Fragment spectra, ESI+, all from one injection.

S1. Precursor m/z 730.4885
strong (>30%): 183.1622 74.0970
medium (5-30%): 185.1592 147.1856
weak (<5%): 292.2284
Ranked ion formulas (unconfirmed): C42H68NO9+, score 0.60. If right, neutral C42H67NO9, [M+H]+. If C42H68NO9+: peaks explained: 292.2284 C18H30NO2+, 74.0970 C4H12N+. Observed at 449 s.

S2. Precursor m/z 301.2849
strong (>30%): 74.0971 [C4H12N+]
medium (5-30%): 283.1685 255.1741 255.1373 241.1213 213.1267 183.1151 173.0961 171.1177 169.1018 159.1178 [C12H15+] 145.1015 [C11H13+] 143.0838 95.0862 [C7H11+] 81.0706 [C6H9+] 57.0705 [C4H9+]
Best ion formula, uncertain: C17H37N2O2+. A better scan would help confirm this. (p = 0.84). Observed at 449 s.

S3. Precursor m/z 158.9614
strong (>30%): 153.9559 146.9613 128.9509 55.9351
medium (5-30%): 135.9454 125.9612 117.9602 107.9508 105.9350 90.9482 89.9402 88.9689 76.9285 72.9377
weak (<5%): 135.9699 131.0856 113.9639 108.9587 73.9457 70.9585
Reads as inorganic or metal-containing ion. (p = 0.80). Observed at 449 s.

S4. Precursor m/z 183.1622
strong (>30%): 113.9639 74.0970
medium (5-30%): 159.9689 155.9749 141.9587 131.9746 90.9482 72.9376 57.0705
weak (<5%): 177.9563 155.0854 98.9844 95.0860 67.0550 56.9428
Small ions: 74.0970 C4H12N+. Observed at 450 s.

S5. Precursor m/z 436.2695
strong (>30%): 74.0971 [C4H12N+]
medium (5-30%): 217.9815 57.0706 [C4H9+]
weak (<5%): 303.3186 73.0311
Best ion formula, uncertain: C24H38NO6+. A better scan would help confirm this. (p = 0.80). Observed at 452 s.

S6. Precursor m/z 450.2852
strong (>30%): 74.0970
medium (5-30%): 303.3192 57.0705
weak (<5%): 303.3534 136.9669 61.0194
Ranked ion formulas (unconfirmed): C25H40NO6+, score 0.45. Small ions: 74.0970 C4H12N+, 57.0705 C4H9+. Observed at 452 s.

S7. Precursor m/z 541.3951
strong (>30%): 59.0498 [C3H7O+]
medium (5-30%): 117.0911 [C6H13O2+] 74.0970 57.0342 [C3H5O+]
[M+H]+ of C27H56O10, probably PPG (9), CC(O)COC(C)COC(C)COC(C)COC(C)COC(C)COC(C)COC(C)COC(C)CO. Class: Organooxygen compounds. (p = 0.72). Observed at 453 s.
Ranked candidates for C27H56O10 [M+H]+: PPG (9), CC(O)COC(C)COC(C)COC(C)COC(C)COC(C)COC(C)COC(C)COC(C)CO 0.72 | something else 0.28

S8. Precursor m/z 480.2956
strong (>30%): 74.0970 [C4H12N+]
medium (5-30%): 220.1271 57.0706 [C4H9+]
weak (<5%): 165.8581 64.0463
Best ion formula, uncertain: C26H42NO7+. (p = 0.53). Observed at 454 s.

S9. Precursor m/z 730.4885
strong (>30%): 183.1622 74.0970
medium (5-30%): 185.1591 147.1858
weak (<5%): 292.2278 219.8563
Ranked ion formulas (unconfirmed): C42H68NO9+, score 0.59. If right, neutral C42H67NO9, [M+H]+. Small ions: 74.0970 C4H12N+. Observed at 454 s.

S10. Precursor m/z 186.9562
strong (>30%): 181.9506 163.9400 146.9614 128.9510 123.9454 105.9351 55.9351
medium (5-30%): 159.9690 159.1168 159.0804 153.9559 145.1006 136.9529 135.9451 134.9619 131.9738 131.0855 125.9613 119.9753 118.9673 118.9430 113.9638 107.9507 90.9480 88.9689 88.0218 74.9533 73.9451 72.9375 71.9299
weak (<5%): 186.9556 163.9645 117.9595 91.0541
Reads as inorganic or metal-containing ion. (p = 0.80). Observed at 455 s.

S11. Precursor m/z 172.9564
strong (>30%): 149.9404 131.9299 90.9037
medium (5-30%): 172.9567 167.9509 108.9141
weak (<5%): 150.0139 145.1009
Reads as inorganic or metal-containing ion. (p = 0.80). Observed at 457 s.

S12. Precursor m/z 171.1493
strong (>30%): 171.1492 [C9H19N2O+ (precursor)] 89.0714 [C3H9N2O+ (loss of C6H10)] 72.0450 [C3H6NO+ (loss of C6H13N)]
medium (5-30%): 156.0934 148.9773 147.9449 88.9081 83.0861 [C6H11+ (loss of C3H8N2O)] 55.0550 [C4H7+]
weak (<5%): 143.0852 129.9342 88.9532
C9H19N2O+; most likely C9H18N2O as [M+H]+. No structure assigned. (p = 0.89). Observed at 457 s.
Ranked candidates for C9H18N2O [M+H]+: 3-Cyclohexyl-1,1-dimethylurea, CN(C)C(=O)NC1CCCCC1 0.14 | something else 0.86

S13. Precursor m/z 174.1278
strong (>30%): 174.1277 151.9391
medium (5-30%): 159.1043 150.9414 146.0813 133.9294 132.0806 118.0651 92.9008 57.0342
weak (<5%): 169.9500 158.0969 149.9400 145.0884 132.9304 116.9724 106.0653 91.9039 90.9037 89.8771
Ion formula C12H16N+; adduct and structure open. Observed at 458 s.

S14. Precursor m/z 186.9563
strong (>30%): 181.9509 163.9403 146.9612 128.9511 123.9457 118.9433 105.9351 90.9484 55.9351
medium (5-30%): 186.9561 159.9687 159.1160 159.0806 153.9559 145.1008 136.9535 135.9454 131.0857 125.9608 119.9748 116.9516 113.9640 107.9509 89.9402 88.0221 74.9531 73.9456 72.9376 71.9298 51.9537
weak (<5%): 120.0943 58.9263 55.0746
Reads as inorganic or metal-containing ion. (p = 0.80). Observed at 460 s.

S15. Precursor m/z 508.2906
strong (>30%): 74.0971 [C4H12N+]
medium (5-30%): 303.3248 57.0708 [C4H9+]
weak (<5%): 268.8302
Best ion formula, uncertain: C27H42NO8+. A better scan would help confirm this. (p = 0.76). Observed at 461 s.

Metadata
Source given for the study: environmental samples
Acquired on: Q Exactive
Study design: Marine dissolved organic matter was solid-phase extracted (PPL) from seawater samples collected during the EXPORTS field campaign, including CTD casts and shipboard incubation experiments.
This injection: method: LC-MS/MS positive mode, Q Exactive; setting: CTD cast seawater; material: seawater dissolved organic matter (PPL extract)
Data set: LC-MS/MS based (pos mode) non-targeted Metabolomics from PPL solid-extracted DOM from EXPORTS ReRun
Keywords: dom, EXPORTS, Marine Metabolomics
MassIVE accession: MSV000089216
